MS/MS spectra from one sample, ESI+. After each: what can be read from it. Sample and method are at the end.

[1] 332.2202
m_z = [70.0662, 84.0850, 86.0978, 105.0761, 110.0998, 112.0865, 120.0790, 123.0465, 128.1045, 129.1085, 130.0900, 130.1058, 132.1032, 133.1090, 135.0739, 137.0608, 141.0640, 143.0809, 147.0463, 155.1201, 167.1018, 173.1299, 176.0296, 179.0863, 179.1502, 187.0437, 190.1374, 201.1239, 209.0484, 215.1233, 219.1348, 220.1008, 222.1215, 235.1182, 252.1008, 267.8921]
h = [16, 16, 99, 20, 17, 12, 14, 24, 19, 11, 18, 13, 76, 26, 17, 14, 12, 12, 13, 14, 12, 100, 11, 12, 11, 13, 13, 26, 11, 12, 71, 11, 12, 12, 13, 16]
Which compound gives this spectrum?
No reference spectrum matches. No formula scored well. Small ions: 112.0865 C5H10N3+. tR 290 s.

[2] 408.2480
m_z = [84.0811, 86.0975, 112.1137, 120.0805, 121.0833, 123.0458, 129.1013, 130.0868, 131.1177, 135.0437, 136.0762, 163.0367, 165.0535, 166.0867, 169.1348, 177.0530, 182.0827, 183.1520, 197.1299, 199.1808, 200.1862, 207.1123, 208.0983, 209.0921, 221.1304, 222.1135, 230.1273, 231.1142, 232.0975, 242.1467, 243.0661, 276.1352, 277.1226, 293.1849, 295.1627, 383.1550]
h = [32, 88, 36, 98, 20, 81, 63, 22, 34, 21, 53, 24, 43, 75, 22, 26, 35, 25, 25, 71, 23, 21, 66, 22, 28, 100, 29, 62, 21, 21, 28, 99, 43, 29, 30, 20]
ion = ["C5H10N+", "", "", "C8H10N+", "", "", "", "C6H12NO2+", "C6H15N2O+", "C8H7O2+", "C8H10NO+", "C7H5N3O2+•", "", "C9H12NO2+", "", "C8H7N3O2+•", "C12H10N2+•", "", "", "C11H23N2O+", "", "C11H15N2O2+", "C14H12N2+•", "C10H13N2O3+ (C11H21NO2 lost)", "", "C12H16NO3+ (C9H18N2O2 lost)", "C13H16N3O+ (C8H18O4 lost)", "", "C13H14NO3+ (C8H20N2O2 lost)", "", "", "", "", "C16H25N2O3+ (C5H9NO2 lost)", "", ""]
What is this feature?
Best ion formula, uncertain: C21H34N3O5+. A better scan would help confirm this. Estimated probability 0.72. tR 292 s.

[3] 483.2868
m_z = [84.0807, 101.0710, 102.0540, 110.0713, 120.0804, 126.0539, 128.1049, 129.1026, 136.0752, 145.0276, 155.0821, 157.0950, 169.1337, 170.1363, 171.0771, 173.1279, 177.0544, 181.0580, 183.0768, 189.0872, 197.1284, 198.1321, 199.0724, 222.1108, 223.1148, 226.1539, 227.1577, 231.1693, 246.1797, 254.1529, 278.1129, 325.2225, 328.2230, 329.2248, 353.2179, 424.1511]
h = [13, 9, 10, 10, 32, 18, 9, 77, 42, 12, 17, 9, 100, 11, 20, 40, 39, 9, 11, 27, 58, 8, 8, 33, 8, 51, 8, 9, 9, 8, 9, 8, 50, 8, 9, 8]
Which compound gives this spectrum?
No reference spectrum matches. No formula scored well. Small ions: 169.1337 C9H17N2O+, 120.0804 C8H10N+, 102.0540 C4H8NO2+, 101.0710 C4H9N2O+, 84.0807 C5H10N+. Possible markers: 120.0804 (phenylalanine immonium). tR 293 s.

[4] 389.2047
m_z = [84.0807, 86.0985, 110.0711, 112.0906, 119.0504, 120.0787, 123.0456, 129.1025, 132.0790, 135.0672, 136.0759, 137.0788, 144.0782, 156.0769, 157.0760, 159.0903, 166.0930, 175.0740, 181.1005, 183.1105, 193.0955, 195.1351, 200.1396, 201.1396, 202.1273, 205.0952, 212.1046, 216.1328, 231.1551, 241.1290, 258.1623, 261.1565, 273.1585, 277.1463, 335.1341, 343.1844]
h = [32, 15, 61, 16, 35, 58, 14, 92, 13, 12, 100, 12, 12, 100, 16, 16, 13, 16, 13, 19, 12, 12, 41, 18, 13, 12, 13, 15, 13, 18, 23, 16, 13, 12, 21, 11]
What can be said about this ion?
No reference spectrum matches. No formula scored well. Small ions: 157.0760 C10H9N2+, 136.0759 C8H10NO+, 110.0711 C5H8N3+, 84.0807 C5H10N+. Possible markers: 136.0759 (tyrosine immonium), 110.0711 (histidine immonium), 84.0807 (lysine or pipecolate immonium). tR 293 s.

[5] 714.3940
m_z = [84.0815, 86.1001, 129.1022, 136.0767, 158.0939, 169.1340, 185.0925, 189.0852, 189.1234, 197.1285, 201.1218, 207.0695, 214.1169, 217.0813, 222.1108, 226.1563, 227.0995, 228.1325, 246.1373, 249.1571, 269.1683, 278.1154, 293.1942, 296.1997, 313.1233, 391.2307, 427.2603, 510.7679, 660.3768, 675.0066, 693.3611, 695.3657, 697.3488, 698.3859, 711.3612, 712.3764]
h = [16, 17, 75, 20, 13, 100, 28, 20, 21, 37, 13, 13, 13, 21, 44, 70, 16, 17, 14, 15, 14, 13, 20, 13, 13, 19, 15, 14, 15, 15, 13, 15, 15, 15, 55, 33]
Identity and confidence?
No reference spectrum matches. No formula scored well. Small ions: 169.1340 C9H17N2O+, 84.0815 C5H10N+. Possible markers: 84.0815 (lysine or pipecolate immonium). tR 294 s.

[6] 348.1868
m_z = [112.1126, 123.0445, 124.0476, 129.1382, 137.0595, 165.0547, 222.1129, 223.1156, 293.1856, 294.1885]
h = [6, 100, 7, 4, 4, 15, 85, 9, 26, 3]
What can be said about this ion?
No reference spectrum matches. No formula scored well. Small ions: 123.0445 C7H7O2+, 112.1126 C7H14N+. tR 294 s.

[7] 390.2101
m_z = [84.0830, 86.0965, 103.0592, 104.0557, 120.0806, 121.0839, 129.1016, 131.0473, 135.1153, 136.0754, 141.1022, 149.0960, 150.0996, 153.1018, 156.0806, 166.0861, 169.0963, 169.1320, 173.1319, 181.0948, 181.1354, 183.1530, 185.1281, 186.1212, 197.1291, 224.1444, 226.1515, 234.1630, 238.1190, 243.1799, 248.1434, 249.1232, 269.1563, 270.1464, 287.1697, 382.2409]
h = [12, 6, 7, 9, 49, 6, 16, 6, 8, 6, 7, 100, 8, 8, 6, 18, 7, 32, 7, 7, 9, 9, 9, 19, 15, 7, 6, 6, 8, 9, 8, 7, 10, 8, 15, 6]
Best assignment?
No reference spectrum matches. No formula scored well. Small ions: 173.1319 C13H17+, 156.0806 C11H10N+, 120.0806 C8H10N+, 86.0965 C5H12N+. Possible markers: 120.0806 (phenylalanine immonium). tR 295 s.

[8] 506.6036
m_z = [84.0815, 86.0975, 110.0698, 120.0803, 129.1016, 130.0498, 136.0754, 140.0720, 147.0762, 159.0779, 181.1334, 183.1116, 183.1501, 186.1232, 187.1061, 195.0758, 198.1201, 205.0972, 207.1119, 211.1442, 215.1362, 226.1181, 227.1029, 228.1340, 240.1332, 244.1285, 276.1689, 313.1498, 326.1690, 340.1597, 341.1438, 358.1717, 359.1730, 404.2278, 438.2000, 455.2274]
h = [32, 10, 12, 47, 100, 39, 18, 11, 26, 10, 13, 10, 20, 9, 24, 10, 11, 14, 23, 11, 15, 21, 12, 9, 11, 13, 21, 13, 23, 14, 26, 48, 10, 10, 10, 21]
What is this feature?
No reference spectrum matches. No formula scored well. Small ions: 147.0762 C5H11N2O3+, 130.0498 C5H8NO3+, 120.0803 C8H10N+, 84.0815 C5H10N+. Possible markers: 120.0803 (phenylalanine immonium), 84.0815 (lysine or pipecolate immonium). tR 296 s.

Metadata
Organism: Solanum tuberosum
Instrument: maXis Impact
Method: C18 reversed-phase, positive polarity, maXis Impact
Strain: Russet Burbank
Material: potato tuber
Flesh color: White
Treatment: Steamed
Project: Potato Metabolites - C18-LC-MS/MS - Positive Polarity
